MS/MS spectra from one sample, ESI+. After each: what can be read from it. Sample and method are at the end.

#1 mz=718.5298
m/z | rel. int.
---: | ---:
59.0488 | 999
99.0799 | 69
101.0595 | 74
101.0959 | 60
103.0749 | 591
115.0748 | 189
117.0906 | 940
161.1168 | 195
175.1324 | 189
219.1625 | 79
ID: C35H76NO13+; most likely C35H72O13 as [M+NH4]+. No structure assigned. It comes off at 520 s.
Fragment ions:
175.1324: C9H19O3+
161.1168: C8H17O3+
117.0906: C6H13O2+
115.0748: C6H11O2+
103.0749: C5H11O2+
101.0959: C6H13O+
101.0595: C5H9O2+
99.0799: C6H11O+
59.0488: C3H7O+

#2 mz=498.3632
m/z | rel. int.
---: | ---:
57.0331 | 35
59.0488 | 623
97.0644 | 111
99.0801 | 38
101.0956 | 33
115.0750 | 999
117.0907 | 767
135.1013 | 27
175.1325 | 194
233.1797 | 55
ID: C24H52NO9+; most likely C24H48O9 as [M+NH4]+. No structure assigned. It comes off at 445 s.
Fragment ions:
175.1325: C9H19O3+
117.0907: C6H13O2+
115.0750: C6H11O2+
97.0644: C6H9O+
59.0488: C3H7O+

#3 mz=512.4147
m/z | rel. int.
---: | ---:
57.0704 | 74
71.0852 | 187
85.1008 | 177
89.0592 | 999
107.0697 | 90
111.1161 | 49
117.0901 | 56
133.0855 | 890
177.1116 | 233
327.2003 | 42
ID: [M+NH4]+ of C26H54O8; a weak lead is Dodecylheptaglycol, CCCCCCCCCCCCOCCOCCOCCOCCOCCOCCOCCO or something close to it. It comes off at 608 s.
Possible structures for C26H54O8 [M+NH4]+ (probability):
0.68 Dodecylheptaglycol, CCCCCCCCCCCCOCCOCCOCCOCCOCCOCCOCCO
0.32 not listed
Fragment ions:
327.2003: C14H31O8+
177.1116: C8H17O4+
133.0855: C6H13O3+
117.0901: C6H13O2+
111.1161: C8H15+
107.0697: C4H11O3+
89.0592: C4H9O2+
85.1008: C6H13+
71.0852: C5H11+
57.0704: C4H9+

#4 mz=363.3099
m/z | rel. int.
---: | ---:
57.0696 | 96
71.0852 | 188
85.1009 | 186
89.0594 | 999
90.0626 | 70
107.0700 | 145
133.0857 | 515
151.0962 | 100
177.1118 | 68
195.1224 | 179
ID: [M+H]+ of C20H42O5; a weak lead is 3,6,9,12-Tetraoxatetracosan-1-ol, CCCCCCCCCCCCOCCOCCOCCOCCO or something close to it. Class: Organooxygen compounds. It comes off at 575 s.
Possible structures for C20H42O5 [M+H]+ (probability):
0.65 3,6,9,12-Tetraoxatetracosan-1-ol, CCCCCCCCCCCCOCCOCCOCCOCCO
0.35 not listed
Fragment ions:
195.1224: C8H19O5+
151.0962: C6H15O4+
107.0700: C4H11O3+
85.1009: C6H13+
71.0852: C5H11+
57.0696: C4H9+

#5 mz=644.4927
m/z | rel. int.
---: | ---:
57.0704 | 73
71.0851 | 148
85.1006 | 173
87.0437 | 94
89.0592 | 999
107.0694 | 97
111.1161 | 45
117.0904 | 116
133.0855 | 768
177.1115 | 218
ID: [M+NH4]+ of C32H66O11; a weak lead is CCCCCCCCCCCCOCCOCCOCCOCCOCCOCCOCCOCCOCCOCCO or something close to it. Class: Organooxygen compounds. It comes off at 622 s.
Possible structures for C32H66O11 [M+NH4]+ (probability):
0.51 CCCCCCCCCCCCOCCOCCOCCOCCOCCOCCOCCOCCOCCOCCO
0.49 not listed
Fragment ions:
177.1115: C8H17O4+
133.0855: C6H13O3+
117.0904: C6H13O2+
111.1161: C8H15+
107.0694: C4H11O3+
89.0592: C4H9O2+
87.0437: C4H7O2+
85.1006: C6H13+
71.0851: C5H11+
57.0704: C4H9+

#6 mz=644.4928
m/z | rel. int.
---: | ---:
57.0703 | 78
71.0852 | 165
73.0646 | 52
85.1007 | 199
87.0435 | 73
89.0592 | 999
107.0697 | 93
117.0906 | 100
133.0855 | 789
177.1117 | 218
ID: [M+NH4]+ of C32H66O11; a weak lead is CCCCCCCCCCCCOCCOCCOCCOCCOCCOCCOCCOCCOCCOCCO or something close to it. Class: Organooxygen compounds. It comes off at 604 s.
Possible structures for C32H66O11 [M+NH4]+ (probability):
0.53 CCCCCCCCCCCCOCCOCCOCCOCCOCCOCCOCCOCCOCCOCCO
0.47 not listed
Fragment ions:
177.1117: C8H17O4+
133.0855: C6H13O3+
117.0906: C6H13O2+
107.0697: C4H11O3+
89.0592: C4H9O2+
87.0435: C4H7O2+
85.1007: C6H13+
73.0646: C4H9O+
71.0852: C5H11+
57.0703: C4H9+

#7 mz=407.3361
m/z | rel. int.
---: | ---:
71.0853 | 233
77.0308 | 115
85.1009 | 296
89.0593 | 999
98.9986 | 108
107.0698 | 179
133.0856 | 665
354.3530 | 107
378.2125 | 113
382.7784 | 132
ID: C22H47O6+; most likely C22H46O6 as [M+H]+. No structure assigned. It comes off at 591 s.
Possible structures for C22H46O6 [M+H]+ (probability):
0.38 Laureth-5, CCCCCCCCCCCCOCCOCCOCCOCCOCCO
0.03 CCCCCCCCCCC(C)OCCOCCOCCOCCOCCO
0.59 not listed
Fragment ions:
107.0698: C4H11O3+
85.1009: C6H13+
71.0853: C5H11+

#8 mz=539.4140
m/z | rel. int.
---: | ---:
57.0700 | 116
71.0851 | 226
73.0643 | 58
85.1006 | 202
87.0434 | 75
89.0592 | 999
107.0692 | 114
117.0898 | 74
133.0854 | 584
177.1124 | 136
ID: [M+H]+ of C28H58O9; probably Octaethylene glycol monododecyl ether, CCCCCCCCCCCCOCCOCCOCCOCCOCCOCCOCCOCCO or a near isomer. Class: Organooxygen compounds. It comes off at 617 s.
Possible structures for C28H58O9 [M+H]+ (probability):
0.70 Octaethylene glycol monododecyl ether, CCCCCCCCCCCCOCCOCCOCCOCCOCCOCCOCCOCCO
0.30 not listed
Fragment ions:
177.1124: C8H17O4+
133.0854: C6H13O3+
117.0898: C6H13O2+
107.0692: C4H11O3+
89.0592: C4H9O2+
87.0434: C4H7O2+
85.1006: C6H13+
73.0643: C4H9O+
71.0851: C5H11+
57.0700: C4H9+

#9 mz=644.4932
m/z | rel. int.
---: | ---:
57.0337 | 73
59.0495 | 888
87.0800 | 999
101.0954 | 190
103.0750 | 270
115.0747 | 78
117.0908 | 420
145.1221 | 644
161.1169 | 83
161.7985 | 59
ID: Best ion formula, uncertain: C32H70NO11+. It comes off at 574 s.
Possible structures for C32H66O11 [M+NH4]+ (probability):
0.16 CCOC(C)COC(C)COC(C)COC(C)COC(C)COC(C)COC(C)COC(C)COC(C)COC(C)CO
0.84 not listed
Fragment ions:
161.1169: C8H17O3+
145.1221: C8H17O2+
117.0908: C6H13O2+
115.0747: C6H11O2+
103.0750: C5H11O2+
101.0954: C6H13O+
87.0800: C5H11O+
59.0495: C3H7O+
57.0337: C3H5O+

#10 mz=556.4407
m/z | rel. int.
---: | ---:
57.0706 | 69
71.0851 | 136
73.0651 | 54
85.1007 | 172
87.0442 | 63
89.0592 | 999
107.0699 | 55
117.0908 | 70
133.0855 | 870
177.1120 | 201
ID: [M+NH4]+ of C28H58O9; probably Octaethylene glycol monododecyl ether, CCCCCCCCCCCCOCCOCCOCCOCCOCCOCCOCCOCCO or a near isomer. It comes off at 619 s.
Possible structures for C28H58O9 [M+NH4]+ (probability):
0.73 Octaethylene glycol monododecyl ether, CCCCCCCCCCCCOCCOCCOCCOCCOCCOCCOCCOCCO
0.27 not listed
Fragment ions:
177.1120: C8H17O4+
133.0855: C6H13O3+
117.0908: C6H13O2+
107.0699: C4H11O3+
89.0592: C4H9O2+
87.0442: C4H7O2+
85.1007: C6H13+
73.0651: C4H9O+
71.0851: C5H11+
57.0706: C4H9+

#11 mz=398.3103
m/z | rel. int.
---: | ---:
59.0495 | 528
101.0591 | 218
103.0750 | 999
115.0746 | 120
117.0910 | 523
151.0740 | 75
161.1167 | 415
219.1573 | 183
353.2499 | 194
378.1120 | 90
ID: C19H44NO7+; most likely C19H40O7 as [M+NH4]+. No structure assigned. It comes off at 310 s.
Fragment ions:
161.1167: C8H17O3+
151.0740: C9H11O2+
117.0910: C6H13O2+
115.0746: C6H11O2+
103.0750: C5H11O2+
101.0591: C5H9O2+
59.0495: C3H7O+

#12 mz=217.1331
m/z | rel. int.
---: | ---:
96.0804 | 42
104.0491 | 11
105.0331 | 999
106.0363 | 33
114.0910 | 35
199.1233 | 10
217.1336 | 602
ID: C13H17N2O+; most likely C13H16N2O as [M+H]+. No structure assigned. It comes off at 320 s.
Possible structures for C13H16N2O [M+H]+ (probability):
0.19 N-(3,4,5,6-tetrahydro-2H-azepin-7-yl)benzamide, O=C(NC1=NCCCCC1)c1ccccc1
0.04 N-(1-methylpiperidin-2-ylidene)benzamide, CN1CCCCC1=NC(=O)c1ccccc1
0.77 not listed
Fragment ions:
217.1336: C13H17N2O+ (precursor)
105.0331: C7H5O+
96.0804: C6H10N+

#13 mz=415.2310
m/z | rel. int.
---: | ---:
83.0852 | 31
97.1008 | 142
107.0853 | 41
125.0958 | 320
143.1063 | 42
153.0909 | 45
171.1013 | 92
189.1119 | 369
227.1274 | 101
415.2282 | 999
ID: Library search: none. Tentative formulas, best first: C21H35O8+ (89% of fragment height). Top candidate: [M+H]+ of C21H34O8. Under C21H35O8+: fragments: 227.1274 C12H19O4+, 189.1119 C9H17O4+, 171.1013 C9H15O3+, 153.0909 C9H13O2+, 143.1063 C8H15O2+, 125.0958 C8H13O+, 107.0853 C8H11+, 97.1008 C7H13+, 83.0852 C6H11+. It comes off at 408 s.

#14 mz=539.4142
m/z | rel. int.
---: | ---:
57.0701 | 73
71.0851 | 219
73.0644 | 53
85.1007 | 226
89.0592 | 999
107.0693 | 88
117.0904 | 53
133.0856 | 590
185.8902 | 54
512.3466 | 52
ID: [M+H]+ of C28H58O9; a weak lead is Octaethylene glycol monododecyl ether, CCCCCCCCCCCCOCCOCCOCCOCCOCCOCCOCCOCCO or something close to it. Class: Organooxygen compounds. It comes off at 607 s.
Possible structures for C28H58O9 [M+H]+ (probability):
0.69 Octaethylene glycol monododecyl ether, CCCCCCCCCCCCOCCOCCOCCOCCOCCOCCOCCOCCO
0.31 not listed
Fragment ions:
133.0856: C6H13O3+
117.0904: C6H13O2+
107.0693: C4H11O3+
89.0592: C4H9O2+
85.1007: C6H13+
73.0644: C4H9O+
71.0851: C5H11+
57.0701: C4H9+

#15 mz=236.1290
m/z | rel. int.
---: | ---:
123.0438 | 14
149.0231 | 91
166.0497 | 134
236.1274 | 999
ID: C13H18NO3+; most likely C13H17NO3 as [M+H]+. No structure assigned. It comes off at 373 s.
Fragment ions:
236.1274: C13H18NO3+ (precursor)
166.0497: C8H8NO3+ loss of C5H10
149.0231: C8H5O3+ loss of C5H13N
123.0438: C7H7O2+

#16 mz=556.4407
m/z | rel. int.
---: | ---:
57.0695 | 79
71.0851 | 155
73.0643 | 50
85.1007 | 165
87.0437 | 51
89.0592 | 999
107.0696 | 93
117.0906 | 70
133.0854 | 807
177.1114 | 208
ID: [M+NH4]+ of C28H58O9; a weak lead is Octaethylene glycol monododecyl ether, CCCCCCCCCCCCOCCOCCOCCOCCOCCOCCOCCOCCO or something close to it. It comes off at 620 s.
Possible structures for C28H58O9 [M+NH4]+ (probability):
0.57 Octaethylene glycol monododecyl ether, CCCCCCCCCCCCOCCOCCOCCOCCOCCOCCOCCOCCO
0.43 not listed
Fragment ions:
177.1114: C8H17O4+
133.0854: C6H13O3+
117.0906: C6H13O2+
107.0696: C4H11O3+
89.0592: C4H9O2+
87.0437: C4H7O2+
85.1007: C6H13+
73.0643: C4H9O+
71.0851: C5H11+
57.0695: C4H9+

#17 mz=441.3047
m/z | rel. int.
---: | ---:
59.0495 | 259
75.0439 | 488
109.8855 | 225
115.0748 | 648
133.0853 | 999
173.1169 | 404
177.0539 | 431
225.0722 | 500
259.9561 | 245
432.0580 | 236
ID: Best ion formula, uncertain: C21H45O9+. It comes off at 322 s.
Possible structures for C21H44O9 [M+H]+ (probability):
0.17 CC(O)COC(CO)COC(C)COC(C)COC(C)COC(C)COC(C)CO (in silico)
0.83 not listed
Fragment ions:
177.0539: C10H9O3+
173.1169: C9H17O3+
133.0853: C6H13O3+
115.0748: C6H11O2+
75.0439: C3H7O2+
59.0495: C3H7O+

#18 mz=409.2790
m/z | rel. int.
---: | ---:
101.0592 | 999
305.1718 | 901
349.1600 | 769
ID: Composition C20H41O8+; not identified further. A better scan would help confirm this. It comes off at 438 s.

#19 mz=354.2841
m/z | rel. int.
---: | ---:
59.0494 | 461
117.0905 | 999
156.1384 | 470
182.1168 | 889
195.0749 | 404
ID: Composition C17H40NO6+; not identified further. A better scan would help confirm this. It comes off at 298 s.
Fragment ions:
182.1168: C10H16NO2+
156.1384: C9H18NO+
117.0905: C6H13O2+
59.0494: C3H7O+

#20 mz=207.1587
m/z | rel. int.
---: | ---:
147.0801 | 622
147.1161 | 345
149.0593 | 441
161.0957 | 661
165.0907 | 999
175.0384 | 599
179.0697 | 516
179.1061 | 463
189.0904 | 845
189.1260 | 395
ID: Composition C10H23O4+; not identified further. A better scan would help confirm this. It comes off at 289 s.

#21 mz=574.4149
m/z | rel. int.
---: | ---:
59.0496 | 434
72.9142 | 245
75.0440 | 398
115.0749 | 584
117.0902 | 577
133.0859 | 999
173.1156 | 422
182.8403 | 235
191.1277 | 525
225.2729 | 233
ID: C27H60NO11+; most likely C27H56O11 as [M+NH4]+. No structure assigned. A better scan would help confirm this. It comes off at 391 s.
Possible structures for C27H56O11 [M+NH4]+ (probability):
0.13 CCCCCCCOCCOCCOCCOCCOCCOCCOCCOCCOCCOCCO
0.03 CCCCCCOCCOCCOCCOCCOCCOCCOCCOCCOCCOCCOC
0.84 not listed
Fragment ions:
191.1277: C9H19O4+
133.0859: C6H13O3+
117.0902: C6H13O2+
115.0749: C6H11O2+
75.0440: C3H7O2+
59.0496: C3H7O+

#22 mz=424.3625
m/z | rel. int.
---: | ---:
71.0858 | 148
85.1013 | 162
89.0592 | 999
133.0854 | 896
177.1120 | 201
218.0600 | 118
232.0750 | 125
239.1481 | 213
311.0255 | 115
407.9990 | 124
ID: [M+NH4]+ of C22H46O6; probably Laureth-5, CCCCCCCCCCCCOCCOCCOCCOCCOCCO or a near isomer. Class: Organooxygen compounds. It comes off at 594 s.
Possible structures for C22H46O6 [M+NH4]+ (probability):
0.46 Laureth-5, CCCCCCCCCCCCOCCOCCOCCOCCOCCO
0.17 CCCCCCCCCCC(C)OCCOCCOCCOCCOCCO
0.09 CCCCCCCCCC(CC)OCCOCCOCCOCCOCCO
0.04 CCCCCCCC(CCCC)OCCOCCOCCOCCOCCO
0.24 not listed
Fragment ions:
239.1481: C10H23O6+
85.1013: C6H13+
71.0858: C5H11+

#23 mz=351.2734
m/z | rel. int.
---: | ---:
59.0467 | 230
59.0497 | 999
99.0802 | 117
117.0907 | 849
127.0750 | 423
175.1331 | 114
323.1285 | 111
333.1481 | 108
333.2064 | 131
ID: C18H39O6+; most likely C18H38O6 as [M+H]+. No structure assigned. It comes off at 474 s.
Possible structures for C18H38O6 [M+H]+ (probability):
0.09 CCCOCC(C)OCC(C)OCC(C)OCC(C)OCC(C)O
0.07 CC(O)COC(C)COC(C)COC(C)COC(C)COC(C)C (in silico)
0.06 CC(C)OC(C)COC(C)COC(C)COC(C)COC(C)CO
0.05 CCCOC(C)COC(C)COC(C)COC(C)COC(C)CO
0.73 not listed
Fragment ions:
175.1331: C9H19O3+
127.0750: C7H11O2+
117.0907: C6H13O2+
99.0802: C6H11O+
59.0497: C3H7O+

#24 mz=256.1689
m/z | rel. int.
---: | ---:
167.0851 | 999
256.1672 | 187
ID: Composition C17H22NO+; not identified further. A better scan would help confirm this. It comes off at 325 s.
Fragment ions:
256.1672: C17H22NO+ (precursor)
167.0851: C13H11+ loss of C4H11NO

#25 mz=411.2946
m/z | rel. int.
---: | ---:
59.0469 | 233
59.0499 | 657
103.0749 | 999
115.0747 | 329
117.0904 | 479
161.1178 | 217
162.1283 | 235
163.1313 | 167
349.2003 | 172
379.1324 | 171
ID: Best ion formula, uncertain: C20H43O8+. It comes off at 356 s.
Possible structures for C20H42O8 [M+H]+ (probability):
0.38 CCOCC(O)COC(C)COC(C)COC(C)COC(C)COC(C)CO
0.05 CCOCC(COCC(COCC(COCCOC)OCC)OCC)OCC
0.57 not listed
Fragment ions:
117.0904: C6H13O2+
115.0747: C6H11O2+
103.0749: C5H11O2+
59.0499: C3H7O+

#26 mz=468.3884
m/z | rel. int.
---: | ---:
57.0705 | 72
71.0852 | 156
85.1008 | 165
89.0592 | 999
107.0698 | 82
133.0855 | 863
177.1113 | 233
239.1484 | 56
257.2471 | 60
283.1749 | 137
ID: C24H54NO7+; most likely C24H50O7 as [M+NH4]+. No structure assigned. It comes off at 603 s.
Possible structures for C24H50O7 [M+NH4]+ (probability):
0.38 Hexaethylene glycol monododecyl ether, CCCCCCCCCCCCOCCOCCOCCOCCOCCOCCO
0.05 CCCCCCCCCCC(C)OCCOCCOCCOCCOCCOCCO (in silico)
0.57 not listed
Fragment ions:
283.1749: C12H27O7+
257.2471: C16H33O2+
239.1484: C10H23O6+
107.0698: C4H11O3+
85.1008: C6H13+
71.0852: C5H11+
57.0705: C4H9+

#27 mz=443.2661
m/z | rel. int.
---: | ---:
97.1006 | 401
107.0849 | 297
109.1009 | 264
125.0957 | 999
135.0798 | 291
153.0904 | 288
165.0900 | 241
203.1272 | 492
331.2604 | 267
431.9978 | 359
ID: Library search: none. No formula scored well. Low-mass fragments fit 135.0798 C9H11O+, 125.0957 C8H13O+, 109.1009 C8H13+, 107.0849 C8H11+, 97.1006 C7H13+. It comes off at 581 s.

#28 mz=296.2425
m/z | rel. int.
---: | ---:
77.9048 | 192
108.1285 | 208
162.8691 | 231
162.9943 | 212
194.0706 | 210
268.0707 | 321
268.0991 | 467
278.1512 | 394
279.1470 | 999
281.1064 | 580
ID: Composition C14H34NO5+; not identified further. A better scan would help confirm this. It comes off at 307 s.

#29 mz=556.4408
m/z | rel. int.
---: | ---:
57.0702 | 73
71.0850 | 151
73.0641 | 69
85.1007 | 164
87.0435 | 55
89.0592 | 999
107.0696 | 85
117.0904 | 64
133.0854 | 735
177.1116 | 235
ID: [M+NH4]+ of C28H58O9; probably Octaethylene glycol monododecyl ether, CCCCCCCCCCCCOCCOCCOCCOCCOCCOCCOCCOCCO or a near isomer. It comes off at 607 s.
Possible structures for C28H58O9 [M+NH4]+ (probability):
0.73 Octaethylene glycol monododecyl ether, CCCCCCCCCCCCOCCOCCOCCOCCOCCOCCOCCOCCO
0.27 not listed
Fragment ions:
177.1116: C8H17O4+
133.0854: C6H13O3+
117.0904: C6H13O2+
107.0696: C4H11O3+
89.0592: C4H9O2+
87.0435: C4H7O2+
85.1007: C6H13+
73.0641: C4H9O+
71.0850: C5H11+
57.0702: C4H9+

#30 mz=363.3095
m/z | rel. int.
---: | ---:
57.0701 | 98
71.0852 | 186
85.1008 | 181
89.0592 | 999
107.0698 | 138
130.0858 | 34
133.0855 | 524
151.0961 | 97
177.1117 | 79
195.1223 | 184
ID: [M+H]+ of C20H42O5; a weak lead is 3,6,9,12-Tetraoxatetracosan-1-ol, CCCCCCCCCCCCOCCOCCOCCOCCO or something close to it. It comes off at 611 s.
Possible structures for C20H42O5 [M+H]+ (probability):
0.66 3,6,9,12-Tetraoxatetracosan-1-ol, CCCCCCCCCCCCOCCOCCOCCOCCO
0.34 not listed
Fragment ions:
195.1223: C8H19O5+
151.0961: C6H15O4+
107.0698: C4H11O3+
85.1008: C6H13+
71.0852: C5H11+
57.0701: C4H9+

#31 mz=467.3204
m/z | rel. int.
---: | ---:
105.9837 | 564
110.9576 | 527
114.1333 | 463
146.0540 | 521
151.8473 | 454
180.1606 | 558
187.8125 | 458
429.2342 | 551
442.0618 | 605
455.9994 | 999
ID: Composition C23H47O9+; not identified further. A better scan would help confirm this. It comes off at 481 s.

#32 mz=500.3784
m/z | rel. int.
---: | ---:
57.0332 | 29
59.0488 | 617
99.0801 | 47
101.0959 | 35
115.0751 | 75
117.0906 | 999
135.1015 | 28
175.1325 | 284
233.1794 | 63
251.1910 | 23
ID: [M+NH4]+ of C24H50O9, probably PPG (8), CC(O)COC(C)COC(C)COC(C)COC(C)COC(C)COC(C)COC(C)CO. It comes off at 426 s.
Possible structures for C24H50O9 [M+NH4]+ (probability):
0.72 PPG (8), CC(O)COC(C)COC(C)COC(C)COC(C)COC(C)COC(C)COC(C)CO
0.06 CC(O)COC(C)COC(C)COC(C)COCC(C)OCC(C)OCC(C)OCC(C)O
0.22 not listed
Fragment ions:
175.1325: C9H19O3+
117.0906: C6H13O2+
115.0751: C6H11O2+
99.0801: C6H11O+
59.0488: C3H7O+

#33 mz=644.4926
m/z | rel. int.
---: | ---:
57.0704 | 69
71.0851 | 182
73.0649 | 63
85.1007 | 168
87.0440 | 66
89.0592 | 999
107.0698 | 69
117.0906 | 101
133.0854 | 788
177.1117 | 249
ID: [M+NH4]+ of C32H66O11; a weak lead is CCCCCCCCCCCCOCCOCCOCCOCCOCCOCCOCCOCCOCCOCCO or something close to it. It comes off at 621 s.
Possible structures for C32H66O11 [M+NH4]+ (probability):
0.52 CCCCCCCCCCCCOCCOCCOCCOCCOCCOCCOCCOCCOCCOCCO
0.48 not listed
Fragment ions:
177.1117: C8H17O4+
133.0854: C6H13O3+
117.0906: C6H13O2+
107.0698: C4H11O3+
89.0592: C4H9O2+
87.0440: C4H7O2+
85.1007: C6H13+
73.0649: C4H9O+
71.0851: C5H11+
57.0704: C4H9+

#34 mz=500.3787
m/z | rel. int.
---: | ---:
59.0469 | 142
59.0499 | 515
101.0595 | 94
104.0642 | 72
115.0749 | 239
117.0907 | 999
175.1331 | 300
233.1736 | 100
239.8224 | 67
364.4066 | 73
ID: [M+NH4]+ of C24H50O9; probably PPG (8), CC(O)COC(C)COC(C)COC(C)COC(C)COC(C)COC(C)COC(C)CO or a near isomer. A better scan would help confirm this. It comes off at 438 s.
Possible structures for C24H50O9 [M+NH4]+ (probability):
0.38 PPG (8), CC(O)COC(C)COC(C)COC(C)COC(C)COC(C)COC(C)COC(C)CO
0.62 not listed
Fragment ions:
233.1736: C12H25O4+
175.1331: C9H19O3+
117.0907: C6H13O2+
115.0749: C6H11O2+
101.0595: C5H9O2+
59.0499: C3H7O+

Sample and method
Source given for the study: environmental samples
MS platform: LTQ Orbitrap Elite
Study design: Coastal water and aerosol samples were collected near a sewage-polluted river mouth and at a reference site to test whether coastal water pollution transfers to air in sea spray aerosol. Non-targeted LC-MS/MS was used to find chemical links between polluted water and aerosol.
This injection: material: sea spray aerosol on filter
Title: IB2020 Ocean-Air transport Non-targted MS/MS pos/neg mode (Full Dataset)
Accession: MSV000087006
